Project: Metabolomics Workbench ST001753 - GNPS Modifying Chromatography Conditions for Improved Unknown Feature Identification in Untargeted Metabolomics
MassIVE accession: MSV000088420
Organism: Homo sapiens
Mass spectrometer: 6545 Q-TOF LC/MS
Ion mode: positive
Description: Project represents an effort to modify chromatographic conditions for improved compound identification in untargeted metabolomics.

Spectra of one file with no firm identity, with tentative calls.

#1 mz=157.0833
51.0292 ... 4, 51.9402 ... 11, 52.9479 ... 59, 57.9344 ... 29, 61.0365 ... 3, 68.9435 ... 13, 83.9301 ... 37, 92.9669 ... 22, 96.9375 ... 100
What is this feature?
Likely inorganic or metal-containing ion.

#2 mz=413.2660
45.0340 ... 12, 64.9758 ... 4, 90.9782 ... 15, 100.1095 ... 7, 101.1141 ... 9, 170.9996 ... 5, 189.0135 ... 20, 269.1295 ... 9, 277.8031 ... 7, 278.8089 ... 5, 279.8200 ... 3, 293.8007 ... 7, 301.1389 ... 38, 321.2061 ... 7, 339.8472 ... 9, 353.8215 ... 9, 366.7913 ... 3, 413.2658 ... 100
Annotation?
Composition C24H38NaO4+; not identified further.

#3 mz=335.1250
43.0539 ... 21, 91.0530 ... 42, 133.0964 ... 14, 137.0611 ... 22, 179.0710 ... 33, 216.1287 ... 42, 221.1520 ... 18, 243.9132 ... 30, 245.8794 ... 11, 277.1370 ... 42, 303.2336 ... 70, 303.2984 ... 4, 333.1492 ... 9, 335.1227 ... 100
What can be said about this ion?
Small ions: 133.0964 C5H13N2O2+, 43.0539 C3H7+.

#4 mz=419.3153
57.0700 ... 49 <C4H9+>, 71.0862 ... 100 <C5H11+>, 72.0017 ... 3, 72.0895 ... 9, 85.1013 ... 38 <C6H13+>, 149.0217 ... 71, 150.0253 ... 8, 201.0477 ... 3, 230.0779 ... 3, 282.8029 ... 6, 282.8950 ... 3
Best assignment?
Ion formula probably C26H43O4+. This spectrum alone may not be enough to confirm it.

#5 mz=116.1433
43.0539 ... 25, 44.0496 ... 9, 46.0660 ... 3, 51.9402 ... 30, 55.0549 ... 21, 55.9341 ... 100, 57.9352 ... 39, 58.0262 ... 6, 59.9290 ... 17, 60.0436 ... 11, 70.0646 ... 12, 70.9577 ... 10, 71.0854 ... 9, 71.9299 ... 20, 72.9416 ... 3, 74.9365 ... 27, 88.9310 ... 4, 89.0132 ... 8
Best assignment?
Composition C7H18N+; not identified further. Some main peaks are unassigned, so the spectrum may be mixed.

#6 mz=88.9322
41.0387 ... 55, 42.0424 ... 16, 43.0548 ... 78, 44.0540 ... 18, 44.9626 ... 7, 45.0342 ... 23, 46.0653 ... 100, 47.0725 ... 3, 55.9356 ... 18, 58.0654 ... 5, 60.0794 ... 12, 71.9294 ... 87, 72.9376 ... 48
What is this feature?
Reads as iron adduct ion (FeHO2+).

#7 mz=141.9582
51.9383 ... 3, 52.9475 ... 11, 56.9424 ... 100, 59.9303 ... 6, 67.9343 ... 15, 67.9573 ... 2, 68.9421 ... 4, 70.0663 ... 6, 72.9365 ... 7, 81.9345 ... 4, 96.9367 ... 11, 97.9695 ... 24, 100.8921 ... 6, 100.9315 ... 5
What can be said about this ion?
Likely inorganic or metal-containing ion.

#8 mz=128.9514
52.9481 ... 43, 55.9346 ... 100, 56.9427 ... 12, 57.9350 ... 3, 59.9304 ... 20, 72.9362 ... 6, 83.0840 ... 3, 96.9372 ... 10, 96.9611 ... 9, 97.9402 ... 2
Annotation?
Likely inorganic or metal-containing ion.

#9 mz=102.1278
41.0391 ... 12 <C3H5+>, 44.0497 ... 14 <C2H6N+>, 46.0294 ... 5, 46.0651 ... 65 <C2H8N+>, 57.0703 ... 10 <C4H9+>, 58.0652 ... 100 <C3H8N+>, 60.0811 ... 2, 72.0810 ... 29 <C4H10N+>, 73.9373 ... 8, 74.0961 ... 88 <C4H12N+>, 83.9287 ... 4, 87.0670 ... 4, 102.1272 ... 62 <C6H16N+ precursor>
Which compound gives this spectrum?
Likely Triethylamine, CCN(CC)CC (C6H15N, [M+H]+).
Ranked candidates for C6H15N [M+H]+: Triethylamine, CCN(CC)CC (0.80); none of these (0.20)

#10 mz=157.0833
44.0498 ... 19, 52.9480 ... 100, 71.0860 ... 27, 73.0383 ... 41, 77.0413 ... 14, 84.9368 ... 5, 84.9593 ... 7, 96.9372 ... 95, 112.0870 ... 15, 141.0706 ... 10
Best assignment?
Small ions: 71.0860 C5H11+.

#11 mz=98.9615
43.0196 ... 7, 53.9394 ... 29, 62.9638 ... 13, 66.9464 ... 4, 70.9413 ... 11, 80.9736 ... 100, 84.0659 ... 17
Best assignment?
Likely inorganic or metal-containing ion.

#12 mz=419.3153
43.0543 ... 9 <C3H7+>, 57.0703 ... 37 <C4H9+>, 64.9770 ... 4, 71.0856 ... 100 <C5H11+>, 85.1006 ... 30 <C6H13+>, 90.9768 ... 11, 149.0215 ... 47, 220.9364 ... 4, 265.0298 ... 3, 278.8055 ... 4, 282.9014 ... 6, 312.8007 ... 2, 316.0950 ... 8, 343.3196 ... 3, 345.2429 ... 2, 374.2379 ... 2, 400.1699 ... 3, 419.3158 ... 3 <C26H43O4+ precursor>
Annotation?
Ion formula probably C26H43O4+. This spectrum alone may not be enough to confirm it.

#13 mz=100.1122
41.0389 ... 20 <C3H5+>, 42.0335 ... 6 <C2H4N+>, 44.0500 ... 100 <C2H6N+>, 54.9862 ... 3, 55.0542 ... 75 <C4H7+>, 56.0136 ... 7, 58.0289 ... 49, 58.0631 ... 2, 67.9352 ... 15, 69.0339 ... 4, 70.0638 ... 5, 71.9302 ... 22, 72.0816 ... 50, 72.9366 ... 4, 82.0642 ... 2, 83.0832 ... 7, 100.1125 ... 40 <C6H14N+ precursor>
What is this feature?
Ion formula probably C6H14N+. This spectrum alone may not be enough to confirm it.
Ranked candidates for C6H13N [M+H]+: CC1CCCCN1 (0.09); Cyclohexylamine, NC1CCCCC1 (0.05); none of these (0.86)

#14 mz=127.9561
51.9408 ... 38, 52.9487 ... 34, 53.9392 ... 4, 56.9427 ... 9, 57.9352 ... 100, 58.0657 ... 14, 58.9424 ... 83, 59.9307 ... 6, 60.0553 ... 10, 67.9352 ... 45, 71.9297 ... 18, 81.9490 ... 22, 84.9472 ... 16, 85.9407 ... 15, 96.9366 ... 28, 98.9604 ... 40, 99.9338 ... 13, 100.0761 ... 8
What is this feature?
Likely inorganic or metal-containing ion.

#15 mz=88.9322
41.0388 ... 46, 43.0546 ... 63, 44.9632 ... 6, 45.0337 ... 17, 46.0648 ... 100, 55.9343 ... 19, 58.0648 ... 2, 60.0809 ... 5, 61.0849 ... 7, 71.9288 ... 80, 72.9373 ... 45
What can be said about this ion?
Reads as iron adduct ion (FeHO2+).

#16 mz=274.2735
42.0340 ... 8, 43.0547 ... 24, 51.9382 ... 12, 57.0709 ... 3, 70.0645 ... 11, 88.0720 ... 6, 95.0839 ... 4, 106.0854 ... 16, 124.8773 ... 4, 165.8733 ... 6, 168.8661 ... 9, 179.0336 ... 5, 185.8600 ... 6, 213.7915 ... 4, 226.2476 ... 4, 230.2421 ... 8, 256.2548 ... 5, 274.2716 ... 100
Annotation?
Small ions: 106.0854 C4H12NO2+, 70.0645 C4H8N+, 43.0547 C3H7+, 42.0340 C2H4N+. Often a marker: 70.0645 (proline immonium); isomers are possible.

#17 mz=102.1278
41.0386 ... 18 <C3H5+>, 44.0497 ... 15 <C2H6N+>, 46.0650 ... 41 <C2H8N+>, 55.9553 ... 3, 57.0707 ... 10 <C4H9+>, 58.0651 ... 100 <C3H8N+>, 72.0814 ... 13 <C4H10N+>, 74.0965 ... 74 <C4H12N+>, 102.1274 ... 58 <C6H16N+ precursor>
Identity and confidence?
Likely Triethylamine, CCN(CC)CC (C6H15N, [M+H]+). Likely class: Organonitrogen compounds.
Ranked candidates for C6H15N [M+H]+: Triethylamine, CCN(CC)CC (0.80); none of these (0.20)

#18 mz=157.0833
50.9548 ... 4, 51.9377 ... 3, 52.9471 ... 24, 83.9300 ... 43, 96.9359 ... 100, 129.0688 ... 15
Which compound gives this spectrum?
Likely inorganic or metal-containing ion.

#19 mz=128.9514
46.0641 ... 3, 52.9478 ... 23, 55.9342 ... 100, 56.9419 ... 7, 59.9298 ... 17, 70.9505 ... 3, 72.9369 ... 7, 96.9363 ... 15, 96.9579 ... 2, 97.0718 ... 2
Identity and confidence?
Likely inorganic or metal-containing ion.

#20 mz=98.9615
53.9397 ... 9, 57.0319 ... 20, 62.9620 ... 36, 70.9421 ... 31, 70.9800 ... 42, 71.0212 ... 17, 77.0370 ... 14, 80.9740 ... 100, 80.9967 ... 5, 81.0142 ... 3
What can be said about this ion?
Likely inorganic or metal-containing ion.

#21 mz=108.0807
41.0390 ... 15 <C3H5+>, 46.9865 ... 3, 57.9316 ... 2, 65.0393 ... 9 <C5H5+>, 66.9319 ... 1, 67.0551 ... 22, 79.0554 ... 4, 80.0488 ... 6 <C5H6N+>, 81.0568 ... 3, 92.0487 ... 8 <C6H6N+>, 93.0568 ... 5 <C6H7N+•>, 108.0807 ... 100 <C7H10N+ precursor>
Which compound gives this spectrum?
Ion formula probably C7H10N+. This spectrum alone may not be enough to confirm it.

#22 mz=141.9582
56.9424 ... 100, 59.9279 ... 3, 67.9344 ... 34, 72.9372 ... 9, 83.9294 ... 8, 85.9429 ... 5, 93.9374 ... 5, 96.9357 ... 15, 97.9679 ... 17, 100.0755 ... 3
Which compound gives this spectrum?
Likely inorganic or metal-containing ion.

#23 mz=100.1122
44.0499 ... 100 <C2H6N+>, 55.0546 ... 58 <C4H7+>, 55.9346 ... 8, 56.0483 ... 3, 58.0290 ... 81, 69.0339 ... 27, 70.0665 ... 11, 71.9298 ... 12, 71.9536 ... 4, 72.0805 ... 44 <C4H10N+>, 72.9366 ... 9, 82.0648 ... 6, 83.0829 ... 9, 98.0591 ... 17, 100.1119 ... 31 <C6H14N+ precursor>
Which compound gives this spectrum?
Ion formula probably C6H14N+. This spectrum alone may not be enough to confirm it.
Ranked candidates for C6H13N [M+H]+: CC1CCCCN1 (0.09); Cyclohexylamine, NC1CCCCC1 (0.05); none of these (0.86)

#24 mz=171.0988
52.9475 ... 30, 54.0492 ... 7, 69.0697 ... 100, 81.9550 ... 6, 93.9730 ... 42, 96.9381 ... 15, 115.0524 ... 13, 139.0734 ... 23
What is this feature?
Neutral losses: CH4O to 139.0734.

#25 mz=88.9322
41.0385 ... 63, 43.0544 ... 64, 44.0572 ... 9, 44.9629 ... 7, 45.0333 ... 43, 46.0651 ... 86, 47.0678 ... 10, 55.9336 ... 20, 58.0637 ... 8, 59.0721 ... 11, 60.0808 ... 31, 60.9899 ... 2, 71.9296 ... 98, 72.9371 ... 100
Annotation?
Reads as iron adduct ion (FeHO2+).
